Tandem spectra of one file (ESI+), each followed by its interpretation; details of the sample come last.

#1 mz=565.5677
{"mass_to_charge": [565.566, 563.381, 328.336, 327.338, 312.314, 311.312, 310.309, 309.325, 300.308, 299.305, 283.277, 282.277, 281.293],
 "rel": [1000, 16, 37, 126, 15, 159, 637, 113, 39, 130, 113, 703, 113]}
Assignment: Likely N-[2-(hexadecanoylamino)ethyl]octadecanamide, CCCCCCCCCCCCCCCCCC(=O)NCCNC(=O)CCCCCCCCCCCCCCC or a close isomer (C36H72N2O2, [M+H]+). Estimated probability 0.73. It comes off at 546 s.
Candidates for C36H72N2O2 [M+H]+, with the chance of each: N-[2-(hexadecanoylamino)ethyl]octadecanamide, CCCCCCCCCCCCCCCCCC(=O)NCCNC(=O)CCCCCCCCCCCCCCC: 0.73 | none of these: 0.27

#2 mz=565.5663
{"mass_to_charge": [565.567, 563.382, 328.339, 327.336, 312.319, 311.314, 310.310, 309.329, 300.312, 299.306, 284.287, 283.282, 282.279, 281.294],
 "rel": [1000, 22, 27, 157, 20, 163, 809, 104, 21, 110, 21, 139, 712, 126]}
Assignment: Likely N-[2-(hexadecanoylamino)ethyl]octadecanamide, CCCCCCCCCCCCCCCCCC(=O)NCCNC(=O)CCCCCCCCCCCCCCC or a close isomer (C36H72N2O2, [M+H]+). Estimated probability 0.73. It comes off at 547 s.
Candidates for C36H72N2O2 [M+H]+, with the chance of each: N-[2-(hexadecanoylamino)ethyl]octadecanamide, CCCCCCCCCCCCCCCCCC(=O)NCCNC(=O)CCCCCCCCCCCCCCC: 0.73 | none of these: 0.27

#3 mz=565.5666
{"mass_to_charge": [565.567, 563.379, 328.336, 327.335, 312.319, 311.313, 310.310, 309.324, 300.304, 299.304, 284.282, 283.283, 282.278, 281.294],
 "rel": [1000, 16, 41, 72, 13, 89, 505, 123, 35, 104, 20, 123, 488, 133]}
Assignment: Likely N-[2-(hexadecanoylamino)ethyl]octadecanamide, CCCCCCCCCCCCCCCCCC(=O)NCCNC(=O)CCCCCCCCCCCCCCC or a close isomer (C36H72N2O2, [M+H]+). Estimated probability 0.73. It comes off at 548 s.
Candidates for C36H72N2O2 [M+H]+, with the chance of each: N-[2-(hexadecanoylamino)ethyl]octadecanamide, CCCCCCCCCCCCCCCCCC(=O)NCCNC(=O)CCCCCCCCCCCCCCC: 0.73 | none of these: 0.27

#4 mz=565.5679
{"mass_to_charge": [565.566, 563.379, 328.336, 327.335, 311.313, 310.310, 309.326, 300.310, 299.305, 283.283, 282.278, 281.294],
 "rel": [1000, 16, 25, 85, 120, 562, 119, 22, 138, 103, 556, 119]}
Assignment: Likely N-[2-(hexadecanoylamino)ethyl]octadecanamide, CCCCCCCCCCCCCCCCCC(=O)NCCNC(=O)CCCCCCCCCCCCCCC or a close isomer (C36H72N2O2, [M+H]+). Likely class: Fatty Acyls. Estimated probability 0.73. It comes off at 549 s.
Candidates for C36H72N2O2 [M+H]+, with the chance of each: N-[2-(hexadecanoylamino)ethyl]octadecanamide, CCCCCCCCCCCCCCCCCC(=O)NCCNC(=O)CCCCCCCCCCCCCCC: 0.73 | none of these: 0.27

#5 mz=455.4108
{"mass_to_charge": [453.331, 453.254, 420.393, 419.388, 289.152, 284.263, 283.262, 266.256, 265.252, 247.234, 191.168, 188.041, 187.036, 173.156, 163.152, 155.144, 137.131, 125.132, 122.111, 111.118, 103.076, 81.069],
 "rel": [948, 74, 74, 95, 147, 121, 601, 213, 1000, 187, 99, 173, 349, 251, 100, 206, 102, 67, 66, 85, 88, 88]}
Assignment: C28H55O4+; most likely C28H54O4 as [M+H]+. No structure assigned. Much of the strong signal is not assigned to this ion. It comes off at 549 s.

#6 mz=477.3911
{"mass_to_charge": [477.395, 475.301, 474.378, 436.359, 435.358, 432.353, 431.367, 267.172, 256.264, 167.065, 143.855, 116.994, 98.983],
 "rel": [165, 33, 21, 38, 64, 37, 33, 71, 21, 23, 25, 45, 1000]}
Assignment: Ion formula C28H54NaO4+; adduct and structure open. This ion alone may not settle the call. It comes off at 550 s.

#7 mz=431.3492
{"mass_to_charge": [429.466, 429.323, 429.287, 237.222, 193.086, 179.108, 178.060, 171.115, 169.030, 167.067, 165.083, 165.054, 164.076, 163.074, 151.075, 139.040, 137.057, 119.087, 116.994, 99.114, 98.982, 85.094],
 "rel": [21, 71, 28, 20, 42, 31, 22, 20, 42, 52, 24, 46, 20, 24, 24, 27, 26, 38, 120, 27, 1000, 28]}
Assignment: Ion formula probably C28H47O3+. A better scan would help confirm this. Much of the strong signal is not assigned to this ion. It comes off at 550 s.

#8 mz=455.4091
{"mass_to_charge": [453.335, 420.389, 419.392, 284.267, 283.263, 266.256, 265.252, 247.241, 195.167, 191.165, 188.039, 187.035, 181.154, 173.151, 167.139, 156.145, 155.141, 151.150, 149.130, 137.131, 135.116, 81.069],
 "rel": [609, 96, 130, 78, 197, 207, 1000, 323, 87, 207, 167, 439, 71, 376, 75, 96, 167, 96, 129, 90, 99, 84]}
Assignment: C28H55O4+; most likely C28H54O4 as [M+H]+. No structure assigned. Much of the strong signal is not assigned to this ion. It comes off at 550 s.

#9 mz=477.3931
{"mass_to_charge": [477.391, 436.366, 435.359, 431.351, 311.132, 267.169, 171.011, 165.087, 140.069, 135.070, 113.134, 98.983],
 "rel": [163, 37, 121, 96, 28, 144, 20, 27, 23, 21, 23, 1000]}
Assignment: [M+Na]+ of C28H54O4; a weak lead is 3-dodecanoyloxyhexadecanoic acid, CCCCCCCCCCCCCC(CC(=O)O)OC(=O)CCCCCCCCCCC or something close to it. Likely class: Fatty Acyls. This ion alone may not settle the call. Estimated probability 0.56. It comes off at 552 s.

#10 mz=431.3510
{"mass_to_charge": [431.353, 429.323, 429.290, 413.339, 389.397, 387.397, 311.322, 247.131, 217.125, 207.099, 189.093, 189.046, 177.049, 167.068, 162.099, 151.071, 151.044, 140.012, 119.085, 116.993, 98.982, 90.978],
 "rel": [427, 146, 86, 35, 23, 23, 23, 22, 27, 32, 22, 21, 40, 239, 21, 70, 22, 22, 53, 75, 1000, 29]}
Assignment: Ion formula probably C28H47O3+. A better scan would help confirm this. Much of the strong signal is not assigned to this ion. It comes off at 552 s.

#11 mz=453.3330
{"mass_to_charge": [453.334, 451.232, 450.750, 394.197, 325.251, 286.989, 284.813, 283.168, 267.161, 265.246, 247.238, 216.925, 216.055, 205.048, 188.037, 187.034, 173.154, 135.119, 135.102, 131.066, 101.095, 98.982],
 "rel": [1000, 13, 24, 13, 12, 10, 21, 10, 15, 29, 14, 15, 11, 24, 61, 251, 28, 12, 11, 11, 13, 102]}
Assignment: Ion formula probably C23H50O6P+. It comes off at 553 s.

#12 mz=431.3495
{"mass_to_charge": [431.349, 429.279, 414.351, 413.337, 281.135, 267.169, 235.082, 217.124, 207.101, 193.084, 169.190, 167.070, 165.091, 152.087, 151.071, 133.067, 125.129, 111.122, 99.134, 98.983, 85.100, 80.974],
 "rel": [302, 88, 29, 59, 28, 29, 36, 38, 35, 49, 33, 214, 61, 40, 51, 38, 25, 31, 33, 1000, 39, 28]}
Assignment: Ion formula probably C28H47O3+. A better scan would help confirm this. Much of the strong signal is not assigned to this ion. It comes off at 553 s.

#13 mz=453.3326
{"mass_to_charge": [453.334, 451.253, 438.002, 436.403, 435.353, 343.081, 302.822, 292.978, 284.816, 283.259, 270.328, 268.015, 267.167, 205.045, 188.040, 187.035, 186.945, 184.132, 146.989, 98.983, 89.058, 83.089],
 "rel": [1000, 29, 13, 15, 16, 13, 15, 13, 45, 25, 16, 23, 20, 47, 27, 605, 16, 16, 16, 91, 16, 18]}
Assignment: Ion formula probably C28H46NaO3+. This ion alone may not settle the call. It comes off at 554 s.

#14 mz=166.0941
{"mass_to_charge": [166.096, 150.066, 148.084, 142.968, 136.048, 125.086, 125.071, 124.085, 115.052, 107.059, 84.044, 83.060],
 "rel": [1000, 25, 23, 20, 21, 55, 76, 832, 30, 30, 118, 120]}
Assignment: Ion formula probably C10H13O2+. What was isolated is the M+1 isotope of that ion. It comes off at 554 s.

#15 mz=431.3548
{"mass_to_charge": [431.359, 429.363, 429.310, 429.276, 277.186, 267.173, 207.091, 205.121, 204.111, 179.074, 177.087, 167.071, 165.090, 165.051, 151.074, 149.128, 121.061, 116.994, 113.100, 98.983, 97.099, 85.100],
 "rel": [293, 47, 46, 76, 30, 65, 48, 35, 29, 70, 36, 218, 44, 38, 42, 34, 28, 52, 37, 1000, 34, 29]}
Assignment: Ion formula probably C28H47O3+. A better scan would help confirm this. Much of the strong signal is not assigned to this ion. It comes off at 555 s.

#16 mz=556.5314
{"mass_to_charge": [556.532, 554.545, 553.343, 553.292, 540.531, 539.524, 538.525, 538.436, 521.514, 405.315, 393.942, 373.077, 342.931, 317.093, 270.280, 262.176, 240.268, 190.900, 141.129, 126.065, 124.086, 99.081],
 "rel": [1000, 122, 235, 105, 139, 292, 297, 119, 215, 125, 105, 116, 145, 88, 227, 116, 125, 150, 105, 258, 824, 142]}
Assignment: Ion formula probably C34H70NO4+. It comes off at 558 s.

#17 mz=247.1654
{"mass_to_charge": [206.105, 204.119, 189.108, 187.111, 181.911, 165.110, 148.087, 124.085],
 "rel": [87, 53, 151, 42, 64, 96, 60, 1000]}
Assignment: Ion formula probably C12H19N6+. A better scan would help confirm this. Much of the strong signal is not assigned to this ion. It comes off at 559 s.

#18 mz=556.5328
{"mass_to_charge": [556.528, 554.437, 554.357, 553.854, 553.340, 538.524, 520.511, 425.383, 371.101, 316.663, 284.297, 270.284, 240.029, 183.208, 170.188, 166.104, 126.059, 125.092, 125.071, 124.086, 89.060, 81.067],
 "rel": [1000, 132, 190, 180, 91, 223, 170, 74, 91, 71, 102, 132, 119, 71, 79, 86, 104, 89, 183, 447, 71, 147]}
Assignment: Losses from the precursor: 2 H2O to 520.511. Ion formula C34H70NO4+; adduct and structure open. A better scan would help confirm this. It comes off at 563 s.

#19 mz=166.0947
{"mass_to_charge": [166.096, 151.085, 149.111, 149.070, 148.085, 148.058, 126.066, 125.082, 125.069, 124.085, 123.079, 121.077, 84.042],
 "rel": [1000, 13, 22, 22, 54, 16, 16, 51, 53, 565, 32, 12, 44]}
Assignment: Tentative formulas, best first: C6H13N3NaO+ (score 0.48, explains 67%). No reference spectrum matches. It comes off at 564 s.

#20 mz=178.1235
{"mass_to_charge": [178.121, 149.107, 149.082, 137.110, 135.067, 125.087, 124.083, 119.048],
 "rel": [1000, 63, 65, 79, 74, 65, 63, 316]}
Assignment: Ion formula C11H16NO+; adduct and structure open. A better scan would help confirm this. Estimated probability 0.97. It comes off at 565 s.
Candidates for C11H16NO [M]+, with the chance of each: trimethyl(phenacyl)azanium, C[N+](C)(C)CC(=O)c1ccccc1: 0.13 | [(E)-2-(4-hydroxyphenyl)ethenyl]-trimethylazanium, C[N+](C)(C)C=Cc1ccc(O)cc1: 0.05 | none of these: 0.82

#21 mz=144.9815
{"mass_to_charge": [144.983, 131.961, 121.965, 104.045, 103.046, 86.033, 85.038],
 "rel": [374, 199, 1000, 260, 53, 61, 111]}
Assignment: Ion formula probably C2H7ClO3P+. A better scan would help confirm this. Much of the strong signal is not assigned to this ion. It comes off at 570 s.

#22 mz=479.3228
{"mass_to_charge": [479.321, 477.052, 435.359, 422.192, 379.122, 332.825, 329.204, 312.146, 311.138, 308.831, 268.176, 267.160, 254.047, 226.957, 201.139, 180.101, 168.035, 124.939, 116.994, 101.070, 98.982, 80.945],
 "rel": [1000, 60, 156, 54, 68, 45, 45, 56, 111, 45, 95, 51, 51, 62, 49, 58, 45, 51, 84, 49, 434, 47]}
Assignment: Ion formula probably C28H44N2NaO3+. This ion alone may not settle the call. It comes off at 571 s.

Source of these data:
Sample origin: Homo sapiens
MS platform: maXis impact HD
Method: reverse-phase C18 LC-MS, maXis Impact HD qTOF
Material: stool (fecal swab)
Extract: 90% ethanol-water
Study: American Gut Phase 1 - Metabolomics
Repository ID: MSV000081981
